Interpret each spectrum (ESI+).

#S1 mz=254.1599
{98.056, 133}
{120.082, 280} C8H10N+ (C3H10N4O2 lost)
{137.048, 131}
{152.104, 106}
{165.056, 112}
{167.122, 266}
{169.133, 457} C9H17N2O+ (C2H3N3O lost)
{195.111, 999}
{196.111, 128}
{197.129, 499} C10H17N2O2+ (CH3N3 lost)
-> Tentatively Verpacamide A, NC(N)=NCCCC1NC(=O)C2CCCN2C1=O or a related isomer (C11H19N5O2, [M+H]+). Estimated probability 0.59. Elutes at 29 s.
Chance of each structure for C11H19N5O2 [M+H]+: Verpacamide A, NC(N)=NCCCC1NC(=O)C2CCCN2C1=O (0.59); something else (0.41)

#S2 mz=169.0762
{97.051, 34}
{115.036, 30}
{115.056, 131} C9H7+ (C2H2N2 lost)
{142.058, 26}
{169.076, 999} C11H9N2+ (precursor)
-> C11H9N2+; most likely C11H8N2 as [M+H]+. No structure assigned. A better scan would help confirm this. Estimated probability 0.86. Elutes at 143 s.
Chance of each structure for C11H8N2 [M+H]+: Norharman, c1ccc2c(c1)[nH]c1cnccc12 (0.22); Carboline, c1ccc2c(c1)[nH]c1ncccc12 (0.05); something else (0.73)

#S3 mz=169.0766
{115.055, 159} C9H7+ (C2H2N2 lost)
{116.024, 7}
{116.061, 19}
{141.058, 10}
{142.067, 48}
{159.011, 8}
{160.078, 8}
{167.057, 9}
{169.076, 999} C11H9N2+ (precursor)
-> [M+H]+ of C11H8N2; best candidate, uncertain: Norharman, c1ccc2c(c1)[nH]c1cnccc12. Estimated probability 0.53. Elutes at 152 s.
Chance of each structure for C11H8N2 [M+H]+: Norharman, c1ccc2c(c1)[nH]c1cnccc12 (0.53); 5-Carboline, c1ccc2c(c1)[nH]c1ccncc12 (0.04); something else (0.43)

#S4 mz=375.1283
{172.092, 190}
{173.091, 102} C7H13N2O3+
{176.096, 75}
{197.122, 70}
{215.139, 74}
{216.070, 85}
{243.088, 999} C12H11N4O2+ (C5H8O4 lost)
{244.091, 89}
{285.080, 76}
{357.127, 128}
-> C17H19N4O6+; most likely C17H18N4O6 as [M+H]+. No structure assigned. A better scan would help confirm this. Estimated probability 0.91. Elutes at 171 s.
Chance of each structure for C17H18N4O6 [M+H]+: Cc1cc2nc3c(=O)[nH]c(=O)nc-3n(CC(O)C(O)C(=O)CO)c2cc1C (0.24); Cc1cc2nc3c(=O)[nH]c(=O)nc-3n(CC3OC(O)C(O)C3O)c2cc1C (0.06); something else (0.70)

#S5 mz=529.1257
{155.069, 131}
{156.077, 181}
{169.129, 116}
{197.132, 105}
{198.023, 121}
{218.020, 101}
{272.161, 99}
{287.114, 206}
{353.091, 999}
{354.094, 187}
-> Candidate ion formulas, none certain: C19H26N2NaO14+ 0.15. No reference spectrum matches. Elutes at 204 s.

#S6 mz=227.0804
{140.051, 248} C10H6N+ (C3H5NO2 lost)
{141.053, 46}
{167.059, 572} C11H7N2+ from *c1cc2c(cn1)[nH]c1ccccc12
{168.057, 87}
{185.026, 39}
{185.071, 999} C11H9N2O+ (C2H2O lost)
{186.071, 177}
{213.067, 127} C12H9N2O2+ (CH2 lost)
-> Likely methyl 9H-pyrido[3,4-b]indole-3-carboxylate, COC(=O)c1cc2c(cn1)[nH]c1ccccc12 (C13H10N2O2, [M+H]+). Likely class: Indoles and derivatives. Estimated probability 0.73. Elutes at 207 s.
Chance of each structure for C13H10N2O2 [M+H]+: methyl 9H-pyrido[3,4-b]indole-3-carboxylate, COC(=O)c1cc2c(cn1)[nH]c1ccccc12 (0.73); COC(=O)c1nccc2c1[nH]c1ccccc12 (0.08); something else (0.19)

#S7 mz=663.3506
{136.076, 240} C8H10NO+
{171.152, 99}
{188.072, 95} C11H10NO2+
{199.142, 206}
{217.136, 55} C13H17N2O+
{233.132, 55} C18H17+
{302.148, 999}
{303.154, 216}
{304.144, 69}
{465.205, 65}
-> Tentative composition C35H47N6O7+. Estimated probability 0.56. Elutes at 212 s.
Chance of each structure for C35H46N6O7 [M+H]+: Tynorphin, CC(C)C(N)C(=O)NC(C(=O)NC(Cc1ccc(O)cc1)C(=O)N1CCCC1C(=O)NC(Cc1c[nH]c2ccccc12)C(=O)O)C(C)C (0.40); CC(C)C(NC(=O)C(N)Cc1ccc(O)cc1)C(=O)NC(C(=O)N1CCCC1C(=O)NC(Cc1c[nH]c2ccccc12)C(=O)O)C(C)C (0.03); something else (0.57)

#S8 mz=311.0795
{108.046, 232} C6H6NO+
{154.062, 107} C6H8N3O2+ from *Nc1cc(OC)nc(OC)n1
{155.073, 87}
{156.012, 370} C6H6NO2S+ from *S(=O)(=O)c1ccc(N)cc1
{156.078, 999}
{157.078, 117}
{173.057, 49} C6H9N2O4+ (C6H6N2S lost)
{218.022, 62}
{245.098, 95}
{311.077, 144}
-> Likely Sulfadimethoxine, COc1cc(NS(=O)(=O)c2ccc(N)cc2)nc(OC)n1 (C12H14N4O4S, [M+H]+). Estimated probability 0.76. Elutes at 222 s.
Chance of each structure for C12H14N4O4S [M+H]+: Sulfadimethoxine, COc1cc(NS(=O)(=O)c2ccc(N)cc2)nc(OC)n1 (0.76); sulphamoprine, COc1cc(OC)nc(NS(=O)(=O)c2ccc(N)cc2)n1 (0.09); Sulfadoxine, COc1ncnc(NS(=O)(=O)c2ccc(N)cc2)c1OC (0.05); something else (0.10)

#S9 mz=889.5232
{199.176, 162}
{227.173, 460} C8H19N8+
{302.148, 999}
{326.244, 444}
{362.206, 124}
{376.219, 137}
{425.320, 214}
{465.210, 416}
{475.302, 184}
{489.304, 210}
-> Tentatively CC(C)CC(N)C(=O)NC(CC(C)C)C(=O)NC(C(=O)NC(C(=O)NC(Cc1ccc(O)cc1)C(=O)N1CCCC1C(=O)NC(Cc1c[nH]c2ccccc12)C(=O)O)C(C)C)C(C)C or a related isomer (C47H68N8O9, [M+H]+). Likely class: Polypeptides. A better scan would help confirm this. Estimated probability 0.60. Elutes at 248 s.
Chance of each structure for C47H68N8O9 [M+H]+: CC(C)CC(N)C(=O)NC(CC(C)C)C(=O)NC(C(=O)NC(C(=O)NC(Cc1ccc(O)cc1)C(=O)N1CCCC1C(=O)NC(Cc1c[nH]c2ccccc12)C(=O)O)C(C)C)C(C)C (0.60); something else (0.40)

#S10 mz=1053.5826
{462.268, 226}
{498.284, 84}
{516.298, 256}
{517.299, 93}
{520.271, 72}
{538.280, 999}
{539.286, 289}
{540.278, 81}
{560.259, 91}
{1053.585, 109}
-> Composition C52H90N2NaO14S2+; not identified further. Some main peaks are unassigned, so the spectrum may be mixed. Elutes at 260 s.

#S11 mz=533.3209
{126.010, 91}
{126.024, 150}
{161.131, 76} C12H17+
{199.150, 76}
{208.063, 999} C7H14NO4S+
{210.049, 92}
{337.251, 390}
{462.270, 494} C26H40NO4S+ (H9NO3 lost)
{463.273, 135}
{500.212, 147}
-> [M+NH4]+ of C26H45NO7S; probably Taurocholic acid, CC(CCC(=O)NCCS(=O)(=O)O)C1CCC2C3C(O)CC4CC(O)CCC4(C)C3CC(O)C12C or a near isomer. Estimated probability 0.84. Elutes at 263 s.
Chance of each structure for C26H45NO7S [M+NH4]+: CC(CCC(=O)NCCS(=O)(=O)O)C1C(O)CC2C3C(O)CC4CC(O)CCC4(C)C3CCC21C (0.30); CC(CCC(=O)NCCS(=O)(=O)O)C1CCC2C3(O)CCC4CC(O)CCC4(C)C3CC(O)C12C (0.14); CC(CCC(=O)NCCS(=O)(=O)O)C1CCC2C3C(O)CC4CC(O)CCC4(C)C3(O)CCC12C (0.06); Taurocholic acid, CC(CCC(=O)NCCS(=O)(=O)O)C1CCC2C3C(O)CC4CC(O)CCC4(C)C3CC(O)C12C (0.04); something else (0.46)

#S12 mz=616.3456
{122.059, 110} C7H8NO+
{140.071, 122} C7H10NO2+
{188.089, 471}
{220.038, 138}
{239.222, 99}
{313.273, 999} C19H37O3+
{314.274, 146}
{514.280, 118}
{532.308, 344}
{533.305, 190} C23H50O11P+ (C4H5NO lost)
-> C27H55NO12P+; most likely C27H54NO12P as [M+H]+. No structure assigned. A better scan would help confirm this. Estimated probability 0.83. Elutes at 344 s.
Chance of each structure for C27H54NO12P [M+H]+: CCCCCCCCCCCCCCCC(=O)OCC(O)COP(=O)(O)OCCNCC1(O)OCC(O)C(O)C1O (0.18); CCCCCCCCCCCCCCCC(=O)OC(CO)COP(=O)(O)OCCNCC1(O)OCC(O)C(O)C1O (0.08); something else (0.74)

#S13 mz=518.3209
{104.110, 255}
{146.982, 690}
{147.981, 83}
{184.034, 119}
{184.074, 999}
{185.084, 85}
{313.217, 113}
{313.272, 733} C19H37O3+
{314.288, 114} C22H36N+
{459.232, 356}
-> Tentative composition C26H49NO7P+. Likely class: Glycerophospholipids. Estimated probability 0.70. Elutes at 351 s.

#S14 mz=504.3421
{104.107, 390} C5H14NO+
{146.974, 179}
{184.071, 134}
{195.010, 76}
{443.228, 151}
{443.258, 218}
{445.268, 999} C21H43NaO6P+ (C3H9N lost)
{446.268, 316} C20H42NNaO6P+ (C4H10 lost)
{459.232, 168}
{504.341, 79} C24H52NNaO6P+ (precursor)
-> Tentatively the lipid LPC O-16:0 (C24H52NO6P, [M+Na]+). Estimated probability 0.58. Elutes at 363 s.

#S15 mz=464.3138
{105.067, 64}
{135.153, 74}
{140.068, 65}
{155.015, 69}
{292.243, 93}
{292.299, 999} C20H38N+ (C3H9O6P lost)
{293.300, 376}
{310.305, 274}
{462.398, 70}
{464.311, 103} C23H47NO6P+ (precursor)
-> Tentatively the lipid LPE O-18:2 (C23H46NO6P, [M+H]+). A better scan would help confirm this. Estimated probability 0.61. Elutes at 370 s.

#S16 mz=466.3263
{98.987, 79}
{294.317, 999} C20H40N+ (C3H9O6P lost)
{295.318, 178}
{296.326, 77}
{312.326, 141} C20H42NO+ (C3H7O5P lost)
{338.141, 65}
{392.283, 99}
{463.306, 291}
{464.301, 178}
{466.330, 81} C23H49NO6P+ (precursor)
-> Probably LPE O-18:1, C23H48NO6P, as [M+H]+. Estimated probability 0.86. Elutes at 387 s.

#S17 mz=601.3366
{98.986, 60} H4O4P+
{155.010, 287} C3H8O5P+
{173.021, 95} C3H10O6P+
{199.023, 68} C8H7O6+
{341.240, 73}
{341.304, 999} C21H41O3+
{342.258, 108}
{342.303, 280}
{343.320, 83} C21H43O3+
{487.263, 69} C21H44O10P+ (C6H10O2 lost)
-> Probably LPI 18:0, C27H53O12P, as [M+H]+. Estimated probability 0.75. Elutes at 402 s.

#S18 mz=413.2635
{140.065, 42}
{184.050, 59}
{184.073, 82}
{189.013, 54}
{278.291, 41}
{301.139, 332} C16H22NaO4+ (C8H16 lost)
{302.131, 54}
{341.244, 35}
{355.249, 37}
{413.265, 999} C24H38NaO4+ (precursor)
-> C24H38NaO4+; most likely C24H38O4 as [M+Na]+. No structure assigned. Estimated probability 0.81. Elutes at 483 s.
Chance of each structure for C24H38O4 [M+Na]+: Dioctyl Phthalate, CCCCCCCCOC(=O)c1ccccc1C(=O)OCCCCCCCC (0.34); Diisooctyl phthalate, CC(C)CCCCCOC(=O)c1ccccc1C(=O)OCCCCCC(C)C (0.08); something else (0.58)

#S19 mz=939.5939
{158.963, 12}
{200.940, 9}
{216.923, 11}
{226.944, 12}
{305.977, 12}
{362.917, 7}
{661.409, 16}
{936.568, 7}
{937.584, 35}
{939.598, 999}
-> Tentative composition C51H88O13P+. A better scan would help confirm this. Elutes at 515 s.

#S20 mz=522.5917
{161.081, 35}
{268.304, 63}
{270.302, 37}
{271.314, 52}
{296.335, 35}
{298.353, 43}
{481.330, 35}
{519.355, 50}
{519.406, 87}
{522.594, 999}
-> Tentative composition C36H76N+. A better scan would help confirm this. Elutes at 522 s.

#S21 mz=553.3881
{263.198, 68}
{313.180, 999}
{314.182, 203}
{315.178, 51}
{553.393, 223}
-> Tentative composition C30H58NaO5S+. Estimated probability 0.71. Elutes at 529 s.
Chance of each structure for C30H58O5S [M+Na]+: Didodecyl 3,3'-sulphinylbispropionate, CCCCCCCCCCCCOC(=O)CC[S+]([O-])CCC(=O)OCCCCCCCCCCCC (0.37); something else (0.63)

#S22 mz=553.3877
{263.199, 76}
{313.179, 999} C15H30NaO3S+
{314.179, 170}
{315.179, 51}
{553.386, 222} C30H58NaO5S+ (precursor)
-> C30H58NaO5S+; most likely C30H58O5S as [M+Na]+. No structure assigned. Estimated probability 0.71. Elutes at 533 s.
Chance of each structure for C30H58O5S [M+Na]+: Didodecyl 3,3'-sulphinylbispropionate, CCCCCCCCCCCCOC(=O)CC[S+]([O-])CCC(=O)OCCCCCCCCCCCC (0.37); something else (0.63)

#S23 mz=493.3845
{158.969, 59}
{184.865, 28}
{184.888, 44}
{269.079, 37}
{269.134, 230}
{270.132, 49}
{381.157, 32}
{381.260, 844} C20H38NaO5+ (C8H16 lost)
{382.265, 233}
{493.385, 999} C28H54NaO5+ (precursor)
-> C28H54NaO5+; most likely C28H54O5 as [M+Na]+. No structure assigned. Estimated probability 0.81. Elutes at 547 s.
Chance of each structure for C28H54O5 [M+Na]+: 2-ethylhexyl 6-[6-(2-ethylhexoxy)-6-oxohexoxy]hexanoate, CCCCC(CC)COC(=O)CCCCCOCCCCCC(=O)OCC(CC)CCCC (0.21); CCCCC(CC)COC(=O)CC(OCC(CC)CCCC)C(=O)OCC(CC)CCCC (in silico) (0.03); something else (0.76)

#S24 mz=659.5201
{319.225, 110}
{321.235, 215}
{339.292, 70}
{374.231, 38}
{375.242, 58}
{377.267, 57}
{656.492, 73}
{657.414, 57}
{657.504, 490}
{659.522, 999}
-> Composition C39H72NaO6+; not identified further. A better scan would help confirm this. Elutes at 552 s.

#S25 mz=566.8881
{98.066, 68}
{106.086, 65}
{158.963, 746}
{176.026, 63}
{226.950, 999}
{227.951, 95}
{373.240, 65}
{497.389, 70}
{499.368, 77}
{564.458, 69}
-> Likely inorganic or metal-containing ion. Estimated probability 0.80. Elutes at 557 s.

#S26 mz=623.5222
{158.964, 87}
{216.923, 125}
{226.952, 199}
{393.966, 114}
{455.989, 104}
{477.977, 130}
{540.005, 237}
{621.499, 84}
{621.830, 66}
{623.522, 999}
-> Likely inorganic or metal-containing ion. A better scan would help confirm this. Estimated probability 0.65. Elutes at 605 s.

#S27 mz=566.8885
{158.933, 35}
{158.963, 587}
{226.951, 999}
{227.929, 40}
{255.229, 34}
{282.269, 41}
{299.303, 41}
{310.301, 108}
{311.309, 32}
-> Probably not a sample metabolite as such: salt cluster ion, C8H8O16Na9+. Estimated probability 0.57. Elutes at 639 s.

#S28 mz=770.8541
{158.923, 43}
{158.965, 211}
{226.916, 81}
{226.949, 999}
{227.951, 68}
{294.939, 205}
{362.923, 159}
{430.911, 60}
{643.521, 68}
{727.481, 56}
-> Probably not a sample metabolite as such: salt cluster ion, C11H7O18F6Na10+. A better scan would help confirm this. Estimated probability 0.83. Elutes at 644 s.

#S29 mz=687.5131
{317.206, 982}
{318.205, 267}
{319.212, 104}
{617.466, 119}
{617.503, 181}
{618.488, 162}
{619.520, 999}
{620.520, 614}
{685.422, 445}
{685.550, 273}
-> Likely inorganic or metal-containing ion. A better scan would help confirm this. Estimated probability 0.78. Elutes at 647 s.

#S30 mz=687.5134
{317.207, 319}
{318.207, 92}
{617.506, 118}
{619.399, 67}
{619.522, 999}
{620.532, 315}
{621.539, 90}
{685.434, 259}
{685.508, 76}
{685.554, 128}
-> Likely inorganic or metal-containing ion. Estimated probability 0.80. Elutes at 649 s.

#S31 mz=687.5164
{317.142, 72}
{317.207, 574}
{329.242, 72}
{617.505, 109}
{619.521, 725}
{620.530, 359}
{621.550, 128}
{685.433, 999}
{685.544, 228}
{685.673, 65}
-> Likely inorganic or metal-containing ion. Estimated probability 0.80. Elutes at 657 s.

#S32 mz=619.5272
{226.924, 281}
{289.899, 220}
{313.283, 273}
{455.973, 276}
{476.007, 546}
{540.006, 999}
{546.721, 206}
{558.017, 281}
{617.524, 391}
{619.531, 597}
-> Tentative composition C39H71O5+. This ion alone may not settle the call. Some main peaks are unassigned, so the spectrum may be mixed. Elutes at 659 s.

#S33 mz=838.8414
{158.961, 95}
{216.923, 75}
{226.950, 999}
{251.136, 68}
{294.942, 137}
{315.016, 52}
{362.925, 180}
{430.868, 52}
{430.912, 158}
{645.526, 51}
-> Probably not a sample metabolite as such: salt cluster ion, C12H8O20F6Na11+. Estimated probability 0.89. Elutes at 660 s.

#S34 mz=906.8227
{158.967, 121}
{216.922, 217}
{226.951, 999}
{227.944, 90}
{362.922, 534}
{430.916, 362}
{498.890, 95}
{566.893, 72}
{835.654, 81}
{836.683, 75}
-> Probably not a sample metabolite as such: salt cluster ion, C13H13O26Na14+. A better scan would help confirm this. Estimated probability 0.88. Elutes at 667 s.

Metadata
Source given for the study: animalia
Mass spectrometer: maXis
Preparation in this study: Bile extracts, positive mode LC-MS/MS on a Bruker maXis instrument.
Material: bile
Method: positive mode LC-MS/MS, maXis
Title: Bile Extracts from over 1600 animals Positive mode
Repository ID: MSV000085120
